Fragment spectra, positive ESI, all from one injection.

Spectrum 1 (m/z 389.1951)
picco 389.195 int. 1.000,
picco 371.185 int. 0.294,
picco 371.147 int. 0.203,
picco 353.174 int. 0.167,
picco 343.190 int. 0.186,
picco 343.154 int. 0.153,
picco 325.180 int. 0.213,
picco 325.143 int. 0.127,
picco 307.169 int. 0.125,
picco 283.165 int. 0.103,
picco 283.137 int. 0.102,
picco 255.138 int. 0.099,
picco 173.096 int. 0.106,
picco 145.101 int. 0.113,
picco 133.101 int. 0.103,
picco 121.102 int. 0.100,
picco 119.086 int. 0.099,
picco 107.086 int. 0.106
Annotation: Ion C22H29O6+, likely [M+H]+ of C22H28O6; structure open. RT 417 s.
Annotated peaks: 389.195 = precursor | 371.185 = C22H27O5+ (H2O lost) | 353.174 = C22H25O4+ (2 H2O lost) | 343.190 = C21H27O4+ (CH2O2 lost) | 343.154 = C20H23O5+ (C2H6O lost) | 325.180 = C21H25O3+ (CH2O2 + H2O lost) | 325.143 = C20H21O4+ (C2H8O2 lost) | 307.169 = C21H23O2+ (CH6O4 lost) | 255.138 = C17H19O2+ (C5H10O4 lost) | 173.096 = C12H13O+ | 145.101 = C11H13+ | 121.102 = C9H13+ | 119.086 = C9H11+ | 107.086 = C8H11+

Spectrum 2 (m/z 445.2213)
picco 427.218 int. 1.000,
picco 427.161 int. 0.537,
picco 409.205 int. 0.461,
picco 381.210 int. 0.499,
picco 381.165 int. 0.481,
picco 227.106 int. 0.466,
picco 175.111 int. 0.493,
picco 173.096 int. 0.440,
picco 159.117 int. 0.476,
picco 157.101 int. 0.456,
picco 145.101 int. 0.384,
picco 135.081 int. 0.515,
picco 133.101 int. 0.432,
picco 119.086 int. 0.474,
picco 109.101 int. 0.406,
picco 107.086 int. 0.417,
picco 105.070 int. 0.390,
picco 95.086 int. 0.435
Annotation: Best ion formula, uncertain: C25H33O7+. RT 418 s.
Annotated peaks: 227.106 = C15H15O2+ | 175.111 = C12H15O+ | 173.096 = C12H13O+ | 159.117 = C12H15+ | 157.101 = C12H13+ | 145.101 = C11H13+ | 119.086 = C9H11+ | 109.101 = C8H13+ | 107.086 = C8H11+ | 105.070 = C8H9+ | 95.086 = C7H11+

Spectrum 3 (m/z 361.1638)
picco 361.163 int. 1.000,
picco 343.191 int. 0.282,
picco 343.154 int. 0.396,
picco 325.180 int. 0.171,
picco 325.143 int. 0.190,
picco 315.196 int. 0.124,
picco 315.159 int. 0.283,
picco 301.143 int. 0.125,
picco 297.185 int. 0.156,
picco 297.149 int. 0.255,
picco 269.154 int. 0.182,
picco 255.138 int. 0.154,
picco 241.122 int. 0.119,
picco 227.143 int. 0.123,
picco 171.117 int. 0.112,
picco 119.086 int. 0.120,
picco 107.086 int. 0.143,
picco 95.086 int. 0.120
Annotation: Ion C20H25O6+, likely [M+H]+ of C20H24O6; structure open. RT 421 s.
Annotated peaks: 361.163 = precursor | 343.154 = C20H23O5+ (H2O lost) | 325.143 = C20H21O4+ (2 H2O lost) | 315.159 = C19H23O4+ (CH2O2 lost) | 301.143 = C18H21O4+ (C2H4O2 lost) | 297.149 = C19H21O3+ (CH2O2 + H2O lost) | 269.154 = C18H21O2+ (C2H4O4 lost) | 255.138 = C17H19O2+ (C3H6O4 lost) | 241.122 = C16H17O2+ (C4H8O4 lost) | 227.143 = C16H19O+ (C4H6O5 lost) | 171.117 = C13H15+ (C7H10O6 lost) | 119.086 = C9H11+ | 107.086 = C8H11+ | 95.086 = C7H11+

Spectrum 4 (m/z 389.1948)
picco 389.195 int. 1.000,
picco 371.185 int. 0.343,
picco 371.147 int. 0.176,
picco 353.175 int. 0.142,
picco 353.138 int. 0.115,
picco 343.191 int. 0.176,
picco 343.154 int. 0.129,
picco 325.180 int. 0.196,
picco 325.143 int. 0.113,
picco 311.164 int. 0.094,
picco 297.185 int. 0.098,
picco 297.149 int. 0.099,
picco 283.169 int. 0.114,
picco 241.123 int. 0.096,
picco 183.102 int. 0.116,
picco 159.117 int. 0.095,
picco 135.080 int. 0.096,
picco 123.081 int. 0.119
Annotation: Ion C22H29O6+, likely [M+H]+ of C22H28O6; structure open. RT 423 s.
Annotated peaks: 389.195 = precursor | 371.185 = C22H27O5+ (H2O lost) | 353.175 = C22H25O4+ (2 H2O lost) | 343.191 = C21H27O4+ (CH2O2 lost) | 343.154 = C20H23O5+ (C2H6O lost) | 325.180 = C21H25O3+ (CH2O2 + H2O lost) | 325.143 = C20H21O4+ (C2H8O2 lost) | 311.164 = C20H23O3+ (C2H6O3 lost) | 297.185 = C20H25O2+ (C2H4O4 lost) | 297.149 = C19H21O3+ (C3H8O3 lost) | 283.169 = C19H23O2+ (C3H6O4 lost) | 241.123 = C16H17O2+ (C6H12O4 lost) | 183.102 = C10H15O3+ | 159.117 = C12H15+ | 123.081 = C8H11O+

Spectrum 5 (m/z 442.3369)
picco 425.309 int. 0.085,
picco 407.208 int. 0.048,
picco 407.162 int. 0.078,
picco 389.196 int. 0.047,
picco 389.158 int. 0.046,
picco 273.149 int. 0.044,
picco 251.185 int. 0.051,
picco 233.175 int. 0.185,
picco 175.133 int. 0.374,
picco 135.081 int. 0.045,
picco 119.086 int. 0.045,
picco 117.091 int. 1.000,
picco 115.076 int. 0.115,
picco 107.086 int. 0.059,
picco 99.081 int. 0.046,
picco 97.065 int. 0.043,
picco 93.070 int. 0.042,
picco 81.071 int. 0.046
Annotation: Likely PPG (7), CC(O)COC(C)COC(C)COC(C)COC(C)COC(C)COC(C)CO (C21H44O8, [M+NH4]+). Likely class: Organooxygen compounds. RT 424 s.
Chance of each structure for C21H44O8 [M+NH4]+: PPG (7), CC(O)COC(C)COC(C)COC(C)COC(C)COC(C)COC(C)CO, p=0.70 | CC(O)COCC(C)OCC(C)OCC(C)OCC(C)OCC(C)OCC(C)O, p=0.04 | something else, p=0.26
Annotated peaks: 233.175 = C12H25O4+ | 175.133 = C9H19O3+ | 119.086 = C9H11+ | 117.091 = C6H13O2+ | 115.076 = C6H11O2+ | 107.086 = C8H11+ | 99.081 = C6H11O+ | 97.065 = C6H9O+ | 93.070 = C7H9+ | 81.071 = C6H9+

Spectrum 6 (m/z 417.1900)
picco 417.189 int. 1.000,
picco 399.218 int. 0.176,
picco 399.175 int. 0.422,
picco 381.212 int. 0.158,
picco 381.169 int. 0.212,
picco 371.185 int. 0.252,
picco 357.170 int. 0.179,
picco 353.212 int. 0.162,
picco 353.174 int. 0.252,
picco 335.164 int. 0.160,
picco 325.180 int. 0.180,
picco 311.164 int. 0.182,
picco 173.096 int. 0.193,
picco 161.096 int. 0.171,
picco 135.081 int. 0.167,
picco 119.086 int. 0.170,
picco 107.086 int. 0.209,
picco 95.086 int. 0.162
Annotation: Ion formula C23H29O7+; adduct and structure open. RT 425 s.
Annotated peaks: 417.189 = precursor | 371.185 = C22H27O5+ (CH2O2 lost) | 357.170 = C21H25O5+ (C2H4O2 lost) | 353.174 = C22H25O4+ (CH2O2 + H2O lost) | 335.164 = C22H23O3+ (CH6O4 lost) | 325.180 = C21H25O3+ (C2H4O4 lost) | 311.164 = C20H23O3+ (C3H6O4 lost) | 173.096 = C12H13O+ | 119.086 = C9H11+ | 107.086 = C8H11+ | 95.086 = C7H11+

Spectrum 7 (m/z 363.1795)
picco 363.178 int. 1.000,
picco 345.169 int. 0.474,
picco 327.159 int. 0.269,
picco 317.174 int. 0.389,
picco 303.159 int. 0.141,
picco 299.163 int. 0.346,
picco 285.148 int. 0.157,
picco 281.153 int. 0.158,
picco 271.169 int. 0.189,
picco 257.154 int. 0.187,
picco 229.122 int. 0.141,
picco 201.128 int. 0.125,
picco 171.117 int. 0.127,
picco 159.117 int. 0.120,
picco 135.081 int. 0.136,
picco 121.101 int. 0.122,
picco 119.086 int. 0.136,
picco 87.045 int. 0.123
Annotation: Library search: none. No formula scored well. Precursor loses H2O to 345.169, 2 H2O to 327.159, CH2O2 to 317.174, CH2O2 + H2O to 299.163. Low-mass fragments fit 171.117 C13H15+, 159.117 C12H15+, 121.101 C9H13+, 119.086 C9H11+, 87.045 C4H7O2+. RT 427 s.

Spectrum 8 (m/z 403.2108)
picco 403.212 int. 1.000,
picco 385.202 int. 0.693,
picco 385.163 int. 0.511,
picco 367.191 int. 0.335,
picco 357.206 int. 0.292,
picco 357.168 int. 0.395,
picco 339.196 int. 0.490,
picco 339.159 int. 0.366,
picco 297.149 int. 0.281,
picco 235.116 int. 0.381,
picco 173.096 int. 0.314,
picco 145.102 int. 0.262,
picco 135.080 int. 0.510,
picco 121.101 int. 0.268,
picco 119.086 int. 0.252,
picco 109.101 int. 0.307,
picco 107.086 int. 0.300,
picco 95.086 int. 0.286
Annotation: Ion C23H31O6+, likely [M+H]+ of C23H30O6; structure open. RT 430 s.
Annotated peaks: 403.212 = precursor | 385.202 = C23H29O5+ (H2O lost) | 367.191 = C23H27O4+ (2 H2O lost) | 357.206 = C22H29O4+ (CH2O2 lost) | 339.196 = C22H27O3+ (CH2O2 + H2O lost) | 339.159 = C21H23O4+ (C2H8O2 lost) | 297.149 = C19H21O3+ (C4H10O3 lost) | 173.096 = C12H13O+ | 145.102 = C11H13+ | 121.101 = C9H13+ | 119.086 = C9H11+ | 109.101 = C8H13+ | 107.086 = C8H11+ | 95.086 = C7H11+

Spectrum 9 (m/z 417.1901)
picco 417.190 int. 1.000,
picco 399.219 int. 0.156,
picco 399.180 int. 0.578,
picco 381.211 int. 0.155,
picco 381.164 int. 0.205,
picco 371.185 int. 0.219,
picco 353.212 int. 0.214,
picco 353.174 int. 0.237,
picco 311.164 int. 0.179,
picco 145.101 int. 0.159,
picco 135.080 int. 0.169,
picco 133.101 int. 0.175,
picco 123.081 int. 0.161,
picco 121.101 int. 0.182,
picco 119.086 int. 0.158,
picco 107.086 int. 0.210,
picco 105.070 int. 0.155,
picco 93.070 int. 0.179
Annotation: Best ion formula, uncertain: C23H29O7+. RT 432 s.
Annotated peaks: 417.190 = precursor | 399.180 = C23H27O6+ (H2O lost) | 371.185 = C22H27O5+ (CH2O2 lost) | 311.164 = C20H23O3+ (C3H6O4 lost) | 145.101 = C11H13+ | 123.081 = C8H11O+ | 121.101 = C9H13+ | 119.086 = C9H11+ | 107.086 = C8H11+ | 105.070 = C8H9+ | 93.070 = C7H9+

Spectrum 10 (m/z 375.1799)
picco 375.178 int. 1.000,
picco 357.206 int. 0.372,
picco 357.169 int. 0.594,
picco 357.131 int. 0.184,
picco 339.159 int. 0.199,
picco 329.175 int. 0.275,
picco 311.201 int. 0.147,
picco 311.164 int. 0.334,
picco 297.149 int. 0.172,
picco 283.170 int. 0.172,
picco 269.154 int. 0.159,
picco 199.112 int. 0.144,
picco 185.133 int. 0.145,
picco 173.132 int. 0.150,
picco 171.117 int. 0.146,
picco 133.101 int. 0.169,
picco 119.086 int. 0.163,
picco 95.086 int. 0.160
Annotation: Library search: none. No formula scored well. Precursor loses H2O to 357.169, 2 H2O to 339.159, CH2O2 to 329.175, CH2O2 + H2O to 311.164. Low-mass fragments fit 173.132 C13H17+, 171.117 C13H15+, 119.086 C9H11+, 95.086 C7H11+. RT 432 s.

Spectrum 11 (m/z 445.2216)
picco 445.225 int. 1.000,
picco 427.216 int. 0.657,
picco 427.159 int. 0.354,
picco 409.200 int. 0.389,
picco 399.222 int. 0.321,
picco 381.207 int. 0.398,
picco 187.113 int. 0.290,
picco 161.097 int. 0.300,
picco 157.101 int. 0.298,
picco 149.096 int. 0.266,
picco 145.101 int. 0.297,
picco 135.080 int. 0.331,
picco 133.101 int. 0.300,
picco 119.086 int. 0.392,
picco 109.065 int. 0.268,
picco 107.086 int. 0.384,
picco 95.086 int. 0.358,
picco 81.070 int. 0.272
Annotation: Ion C25H33O7+, likely [M+H]+ of C25H32O7; structure open. RT 436 s.
Annotated peaks: 445.225 = precursor | 381.207 = C24H29O4+ (CH2O2 + H2O lost) | 187.113 = C13H15O+ | 157.101 = C12H13+ | 149.096 = C10H13O+ | 145.101 = C11H13+ | 119.086 = C9H11+ | 109.065 = C7H9O+ | 107.086 = C8H11+ | 95.086 = C7H11+ | 81.070 = C6H9+

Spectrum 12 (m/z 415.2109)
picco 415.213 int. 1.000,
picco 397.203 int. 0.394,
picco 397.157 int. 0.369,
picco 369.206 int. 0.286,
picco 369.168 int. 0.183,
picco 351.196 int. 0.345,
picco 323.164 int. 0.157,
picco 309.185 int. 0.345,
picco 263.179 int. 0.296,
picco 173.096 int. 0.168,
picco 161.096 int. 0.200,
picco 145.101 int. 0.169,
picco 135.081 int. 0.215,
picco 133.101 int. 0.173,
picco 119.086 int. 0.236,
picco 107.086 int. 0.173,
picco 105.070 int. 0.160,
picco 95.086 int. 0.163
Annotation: Ion C24H31O6+, likely [M+H]+ of C24H30O6; structure open. RT 437 s.
Annotated peaks: 415.213 = precursor | 369.206 = C23H29O4+ (CH2O2 lost) | 351.196 = C23H27O3+ (CH2O2 + H2O lost) | 323.164 = C21H23O3+ (C3H8O3 lost) | 309.185 = C21H25O2+ (C3H6O4 lost) | 263.179 = C20H23+ (C4H8O6 lost) | 173.096 = C12H13O+ | 145.101 = C11H13+ | 119.086 = C9H11+ | 107.086 = C8H11+ | 105.070 = C8H9+ | 95.086 = C7H11+

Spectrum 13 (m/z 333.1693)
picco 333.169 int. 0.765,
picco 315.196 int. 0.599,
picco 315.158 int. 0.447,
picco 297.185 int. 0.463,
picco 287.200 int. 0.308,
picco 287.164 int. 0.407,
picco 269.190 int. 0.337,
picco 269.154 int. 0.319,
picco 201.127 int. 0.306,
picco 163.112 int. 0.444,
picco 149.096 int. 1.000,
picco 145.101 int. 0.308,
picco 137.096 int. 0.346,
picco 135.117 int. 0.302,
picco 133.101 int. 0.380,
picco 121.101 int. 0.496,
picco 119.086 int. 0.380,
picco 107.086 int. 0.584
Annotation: Ion formula C19H25O5+; adduct and structure open. A better scan would help confirm this. RT 437 s.
Annotated peaks: 333.169 = precursor | 287.164 = C18H23O3+ (CH2O2 lost) | 269.154 = C18H21O2+ (CH2O2 + H2O lost) | 201.127 = C14H17O+ (C5H8O4 lost) | 163.112 = C11H15O+ (C8H10O4 lost) | 149.096 = C10H13O+ (C9H12O4 lost) | 145.101 = C11H13+ (C8H12O5 lost) | 137.096 = C9H13O+ (C10H12O4 lost) | 135.117 = C10H15+ (C9H10O5 lost) | 121.101 = C9H13+ | 119.086 = C9H11+ | 107.086 = C8H11+

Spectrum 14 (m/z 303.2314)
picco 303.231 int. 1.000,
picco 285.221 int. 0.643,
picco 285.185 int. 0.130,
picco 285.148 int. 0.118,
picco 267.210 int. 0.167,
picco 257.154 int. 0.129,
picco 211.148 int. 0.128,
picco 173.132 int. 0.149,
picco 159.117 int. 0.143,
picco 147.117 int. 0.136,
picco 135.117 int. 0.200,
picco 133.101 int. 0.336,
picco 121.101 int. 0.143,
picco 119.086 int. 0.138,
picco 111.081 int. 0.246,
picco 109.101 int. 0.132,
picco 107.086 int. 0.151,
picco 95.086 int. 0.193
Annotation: Ion formula C20H31O2+; adduct and structure open. RT 440 s.
Chance of each structure for C20H30O2 [M+H]+: Norethandrolone, CCC1(O)CCC2C3CCC4=CC(=O)CCC4C3CCC21C, p=0.13 | something else, p=0.87
Annotated peaks: 303.231 = precursor | 267.210 = C20H27+ (2 H2O lost) | 173.132 = C13H17+ (C7H14O2 lost) | 159.117 = C12H15+ (C8H16O2 lost) | 147.117 = C11H15+ (C9H16O2 lost) | 135.117 = C10H15+ (C10H16O2 lost) | 121.101 = C9H13+ (C11H18O2 lost) | 119.086 = C9H11+ (C11H20O2 lost) | 111.081 = C7H11O+ (C13H20O lost) | 109.101 = C8H13+ (C12H18O2 lost) | 107.086 = C8H11+ (C12H20O2 lost) | 95.086 = C7H11+

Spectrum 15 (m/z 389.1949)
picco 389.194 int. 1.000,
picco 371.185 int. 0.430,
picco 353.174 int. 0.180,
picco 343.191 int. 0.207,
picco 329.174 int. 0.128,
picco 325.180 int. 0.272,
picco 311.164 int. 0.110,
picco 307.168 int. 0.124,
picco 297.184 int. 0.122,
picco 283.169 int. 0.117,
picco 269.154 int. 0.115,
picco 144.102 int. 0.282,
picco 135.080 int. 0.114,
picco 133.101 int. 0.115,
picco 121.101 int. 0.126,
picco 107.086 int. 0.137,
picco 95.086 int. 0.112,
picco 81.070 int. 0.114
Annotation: Ion C22H29O6+, likely [M+H]+ of C22H28O6; structure open. RT 447 s.
Chance of each structure for C22H28O6 [M+H]+: Quassin, COC1=CC(C)C2CC3OC(=O)CC4C(C)=C(OC)C(=O)C(C2(C)C1=O)C34C, p=0.16 | COC1=CC(C)C2CC3OC(=O)C=C4C(C)C5OCOC5C(C43C)C2(C)C1=O, p=0.07 | something else, p=0.77
Annotated peaks: 389.194 = precursor | 371.185 = C22H27O5+ (H2O lost) | 343.191 = C21H27O4+ (CH2O2 lost) | 325.180 = C21H25O3+ (CH2O2 + H2O lost) | 311.164 = C20H23O3+ (C2H6O3 lost) | 283.169 = C19H23O2+ (C3H6O4 lost) | 269.154 = C18H21O2+ (C4H8O4 lost) | 121.101 = C9H13+ | 107.086 = C8H11+ | 95.086 = C7H11+ | 81.070 = C6H9+

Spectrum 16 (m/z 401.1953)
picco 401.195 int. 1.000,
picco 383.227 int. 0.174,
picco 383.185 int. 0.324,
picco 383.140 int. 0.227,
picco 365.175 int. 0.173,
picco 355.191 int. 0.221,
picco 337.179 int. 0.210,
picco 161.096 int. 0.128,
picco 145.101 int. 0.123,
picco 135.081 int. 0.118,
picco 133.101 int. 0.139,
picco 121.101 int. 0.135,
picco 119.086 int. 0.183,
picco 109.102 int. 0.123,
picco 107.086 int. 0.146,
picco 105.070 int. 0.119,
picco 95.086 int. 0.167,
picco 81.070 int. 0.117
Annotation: [M+H]+ of C23H28O6; a weak lead is CC12CCC(=O)C=C1CC(C(=O)O)C1C3CCC4(CCC(=O)O4)C3(C)CC3OC312 or something close to it. RT 447 s.
Chance of each structure for C23H28O6 [M+H]+: CC12CCC(=O)C=C1CC(C(=O)O)C1C3CCC4(CCC(=O)O4)C3(C)CC3OC312, p=0.32 | CC12CC3OC34C(C3CC5(CC(=O)CCC54C)OC3=O)C1CCC21CCC(=O)O1, p=0.06 | CC12CCC(=O)C=C1CC(C(=O)O)C1C2C(=O)CC2(C)C1CCC21CCC(=O)O1, p=0.05 | CC12CCC(=O)C=C1C(O)C1C(=O)OC23CCC2(C)C(CCC24CCC(=O)O4)C13, p=0.04 | something else, p=0.53
Annotated peaks: 401.195 = precursor | 383.185 = C23H27O5+ (H2O lost) | 365.175 = C23H25O4+ (2 H2O lost) | 355.191 = C22H27O4+ (CH2O2 lost) | 337.179 = C22H25O3+ (CH2O2 + H2O lost) | 145.101 = C11H13+ | 121.101 = C9H13+ | 119.086 = C9H11+ | 109.102 = C8H13+ | 107.086 = C8H11+ | 105.070 = C8H9+ | 95.086 = C7H11+ | 81.070 = C6H9+

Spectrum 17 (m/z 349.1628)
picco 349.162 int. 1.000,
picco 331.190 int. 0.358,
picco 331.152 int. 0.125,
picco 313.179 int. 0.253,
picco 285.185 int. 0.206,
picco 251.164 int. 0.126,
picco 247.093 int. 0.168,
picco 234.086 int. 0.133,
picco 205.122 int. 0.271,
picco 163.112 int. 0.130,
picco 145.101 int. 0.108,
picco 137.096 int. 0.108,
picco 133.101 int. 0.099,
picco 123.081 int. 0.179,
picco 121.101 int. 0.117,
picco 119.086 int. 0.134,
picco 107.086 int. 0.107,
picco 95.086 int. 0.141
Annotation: Best ion formula, uncertain: C17H26NaO6+. RT 450 s.
Annotated peaks: 349.162 = precursor | 331.152 = C17H24NaO5+ (H2O lost) | 251.164 = C15H23O3+ (C2H3NaO3 lost) | 234.086 = C11H15NaO4+• | 205.122 = C13H17O2+ (C4H9NaO4 lost) | 163.112 = C11H15O+ (C6H11NaO5 lost) | 145.101 = C11H13+ | 137.096 = C9H13O+ | 123.081 = C8H11O+ | 121.101 = C9H13+ | 119.086 = C9H11+ | 107.086 = C8H11+ | 95.086 = C7H11+

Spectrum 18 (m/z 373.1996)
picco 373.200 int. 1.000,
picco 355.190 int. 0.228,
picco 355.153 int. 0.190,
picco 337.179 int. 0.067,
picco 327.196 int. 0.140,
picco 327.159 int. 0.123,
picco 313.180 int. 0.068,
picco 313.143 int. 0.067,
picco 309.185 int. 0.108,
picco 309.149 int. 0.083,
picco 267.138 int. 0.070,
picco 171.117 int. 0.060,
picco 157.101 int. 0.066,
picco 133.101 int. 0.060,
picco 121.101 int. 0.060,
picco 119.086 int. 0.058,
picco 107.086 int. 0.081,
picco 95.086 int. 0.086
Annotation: Best ion formula, uncertain: C22H29O5+. RT 451 s.
Annotated peaks: 373.200 = precursor | 355.190 = C22H27O4+ (H2O lost) | 337.179 = C22H25O3+ (2 H2O lost) | 327.196 = C21H27O3+ (CH2O2 lost) | 327.159 = C20H23O4+ (C2H6O lost) | 313.180 = C20H25O3+ (C2H4O2 lost) | 309.185 = C21H25O2+ (CH2O2 + H2O lost) | 309.149 = C20H21O3+ (C2H8O2 lost) | 267.138 = C18H19O2+ (C4H10O3 lost) | 171.117 = C13H15+ | 157.101 = C12H13+ | 121.101 = C9H13+ | 119.086 = C9H11+ | 107.086 = C8H11+ | 95.086 = C7H11+

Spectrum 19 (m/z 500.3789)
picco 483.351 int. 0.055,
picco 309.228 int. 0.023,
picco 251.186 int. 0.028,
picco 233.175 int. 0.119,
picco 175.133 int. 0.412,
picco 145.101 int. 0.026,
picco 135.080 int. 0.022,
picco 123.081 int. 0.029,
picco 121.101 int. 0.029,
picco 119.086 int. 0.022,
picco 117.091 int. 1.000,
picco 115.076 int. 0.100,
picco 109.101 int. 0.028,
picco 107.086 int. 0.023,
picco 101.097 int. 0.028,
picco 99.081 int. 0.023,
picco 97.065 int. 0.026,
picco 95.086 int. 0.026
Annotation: Likely PPG (8), CC(O)COC(C)COC(C)COC(C)COC(C)COC(C)COC(C)COC(C)CO (C24H50O9, [M+NH4]+). RT 456 s.
Chance of each structure for C24H50O9 [M+NH4]+: PPG (8), CC(O)COC(C)COC(C)COC(C)COC(C)COC(C)COC(C)COC(C)CO, p=0.75 | OCCCOCCCOCCCOCCCOCCCOCCCOCCCOCCCO, p=0.05 | CC(O)COC(C)COC(C)COC(C)COCC(C)OCC(C)OCC(C)OCC(C)O, p=0.04 | something else, p=0.16
Annotated peaks: 233.175 = C12H25O4+ | 175.133 = C9H19O3+ | 117.091 = C6H13O2+ | 115.076 = C6H11O2+

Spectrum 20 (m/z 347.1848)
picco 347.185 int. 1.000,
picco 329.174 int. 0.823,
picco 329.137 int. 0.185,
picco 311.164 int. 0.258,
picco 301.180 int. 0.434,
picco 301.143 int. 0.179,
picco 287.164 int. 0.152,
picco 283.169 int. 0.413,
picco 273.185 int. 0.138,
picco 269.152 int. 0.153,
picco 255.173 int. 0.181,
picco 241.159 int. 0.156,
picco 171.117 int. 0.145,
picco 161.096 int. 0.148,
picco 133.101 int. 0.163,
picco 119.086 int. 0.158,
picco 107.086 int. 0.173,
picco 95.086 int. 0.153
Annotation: Ion formula C20H27O5+; adduct and structure open. RT 456 s.
Annotated peaks: 347.185 = precursor | 311.164 = C20H23O3+ (2 H2O lost) | 301.180 = C19H25O3+ (CH2O2 lost) | 301.143 = C18H21O4+ (C2H6O lost) | 287.164 = C18H23O3+ (C2H4O2 lost) | 283.169 = C19H23O2+ (CH2O2 + H2O lost) | 273.185 = C18H25O2+ (C2H2O3 lost) | 241.159 = C17H21O+ (C3H6O4 lost) | 171.117 = C13H15+ (C7H12O5 lost) | 119.086 = C9H11+ | 107.086 = C8H11+ | 95.086 = C7H11+

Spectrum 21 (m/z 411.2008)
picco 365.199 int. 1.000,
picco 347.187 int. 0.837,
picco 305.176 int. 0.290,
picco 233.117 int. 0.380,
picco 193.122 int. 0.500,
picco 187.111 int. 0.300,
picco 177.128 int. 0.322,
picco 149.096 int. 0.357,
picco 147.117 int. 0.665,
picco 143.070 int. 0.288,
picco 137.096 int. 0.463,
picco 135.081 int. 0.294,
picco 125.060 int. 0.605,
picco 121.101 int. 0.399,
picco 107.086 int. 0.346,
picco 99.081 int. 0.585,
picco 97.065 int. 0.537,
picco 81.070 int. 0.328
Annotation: Best ion formula, uncertain: C21H31O8+. RT 457 s.
Annotated peaks: 347.187 = C20H27O5+ (CH2O2 + H2O lost) | 305.176 = C18H25O4+ (C3H6O4 lost) | 233.117 = C14H17O3+ (C7H14O5 lost) | 193.122 = C12H17O2+ | 177.128 = C12H17O+ | 149.096 = C10H13O+ | 147.117 = C11H15+ | 143.070 = C7H11O3+ | 137.096 = C9H13O+ | 125.060 = C7H9O2+ | 121.101 = C9H13+ | 107.086 = C8H11+ | 99.081 = C6H11O+ | 97.065 = C6H9O+ | 81.070 = C6H9+

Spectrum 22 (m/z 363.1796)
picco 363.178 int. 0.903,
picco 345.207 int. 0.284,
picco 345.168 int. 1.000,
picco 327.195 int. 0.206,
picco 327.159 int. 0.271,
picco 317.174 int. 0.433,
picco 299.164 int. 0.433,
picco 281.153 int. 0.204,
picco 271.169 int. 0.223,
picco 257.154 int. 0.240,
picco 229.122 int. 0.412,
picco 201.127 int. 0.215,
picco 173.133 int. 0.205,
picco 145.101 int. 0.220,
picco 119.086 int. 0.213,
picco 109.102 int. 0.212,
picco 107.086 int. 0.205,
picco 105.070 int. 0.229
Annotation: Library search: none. No formula scored well. Precursor loses 2 H2O to 327.159, CH2O2 to 317.174, CH2O2 + H2O to 299.164, C6H10O5 to 201.127. Low-mass fragments fit 173.133 C13H17+, 145.101 C11H13+, 119.086 C9H11+, 109.102 C8H13+, 107.086 C8H11+, 105.070 C8H9+. RT 457 s.

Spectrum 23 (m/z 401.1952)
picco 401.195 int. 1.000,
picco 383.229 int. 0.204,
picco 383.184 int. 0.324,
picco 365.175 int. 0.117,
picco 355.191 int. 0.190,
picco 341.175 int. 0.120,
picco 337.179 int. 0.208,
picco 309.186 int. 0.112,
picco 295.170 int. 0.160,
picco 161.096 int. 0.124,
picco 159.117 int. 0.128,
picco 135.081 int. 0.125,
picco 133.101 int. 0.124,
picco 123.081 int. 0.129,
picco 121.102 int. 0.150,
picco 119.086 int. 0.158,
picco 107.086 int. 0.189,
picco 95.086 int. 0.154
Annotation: Ion C23H29O6+, likely [M+H]+ of C23H28O6; structure open. RT 457 s.
Annotated peaks: 401.195 = precursor | 365.175 = C23H25O4+ (2 H2O lost) | 355.191 = C22H27O4+ (CH2O2 lost) | 341.175 = C21H25O4+ (C2H4O2 lost) | 337.179 = C22H25O3+ (CH2O2 + H2O lost) | 309.186 = C21H25O2+ (C2H4O4 lost) | 295.170 = C20H23O2+ (C3H6O4 lost) | 159.117 = C12H15+ | 123.081 = C8H11O+ | 121.102 = C9H13+ | 119.086 = C9H11+ | 107.086 = C8H11+ | 95.086 = C7H11+

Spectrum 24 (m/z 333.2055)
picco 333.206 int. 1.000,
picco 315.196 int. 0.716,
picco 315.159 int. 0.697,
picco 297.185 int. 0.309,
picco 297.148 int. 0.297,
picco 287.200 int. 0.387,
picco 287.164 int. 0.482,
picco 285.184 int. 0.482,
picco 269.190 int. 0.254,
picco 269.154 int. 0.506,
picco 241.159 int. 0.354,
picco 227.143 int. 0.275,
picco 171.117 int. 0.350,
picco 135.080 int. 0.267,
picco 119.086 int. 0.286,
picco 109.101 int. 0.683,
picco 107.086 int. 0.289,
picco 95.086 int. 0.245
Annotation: Ion C20H29O4+, likely [M+H]+ of C20H28O4; structure open. RT 460 s.
Annotated peaks: 333.206 = precursor | 315.196 = C20H27O3+ (H2O lost) | 297.185 = C20H25O2+ (2 H2O lost) | 287.200 = C19H27O2+ (CH2O2 lost) | 287.164 = C18H23O3+ (C2H6O lost) | 285.184 = C19H25O2+ (CH4O2 lost) | 269.190 = C19H25O+ (CH2O2 + H2O lost) | 269.154 = C18H21O2+ (C2H8O2 lost) | 241.159 = C17H21O+ (C3H8O3 lost) | 227.143 = C16H19O+ (C4H10O3 lost) | 171.117 = C13H15+ (C7H14O4 lost) | 119.086 = C9H11+ | 109.101 = C8H13+ | 107.086 = C8H11+ | 95.086 = C7H11+

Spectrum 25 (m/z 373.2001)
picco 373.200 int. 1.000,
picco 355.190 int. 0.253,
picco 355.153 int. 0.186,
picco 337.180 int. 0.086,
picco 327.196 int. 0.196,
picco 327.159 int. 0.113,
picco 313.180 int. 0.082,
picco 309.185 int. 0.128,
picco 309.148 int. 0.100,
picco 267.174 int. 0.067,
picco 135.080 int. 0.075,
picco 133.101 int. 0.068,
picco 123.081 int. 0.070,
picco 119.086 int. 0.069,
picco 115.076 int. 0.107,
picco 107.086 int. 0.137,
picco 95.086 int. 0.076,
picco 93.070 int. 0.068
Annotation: Best ion formula, uncertain: C22H29O5+. RT 461 s.
Annotated peaks: 373.200 = precursor | 355.190 = C22H27O4+ (H2O lost) | 337.180 = C22H25O3+ (2 H2O lost) | 327.196 = C21H27O3+ (CH2O2 lost) | 327.159 = C20H23O4+ (C2H6O lost) | 313.180 = C20H25O3+ (C2H4O2 lost) | 309.185 = C21H25O2+ (CH2O2 + H2O lost) | 267.174 = C19H23O+ (C3H6O4 lost) | 123.081 = C8H11O+ | 119.086 = C9H11+ | 115.076 = C6H11O2+ | 107.086 = C8H11+ | 95.086 = C7H11+ | 93.070 = C7H9+

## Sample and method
Source given for the study: environmental samples
Instrument: Q Exactive
Preparation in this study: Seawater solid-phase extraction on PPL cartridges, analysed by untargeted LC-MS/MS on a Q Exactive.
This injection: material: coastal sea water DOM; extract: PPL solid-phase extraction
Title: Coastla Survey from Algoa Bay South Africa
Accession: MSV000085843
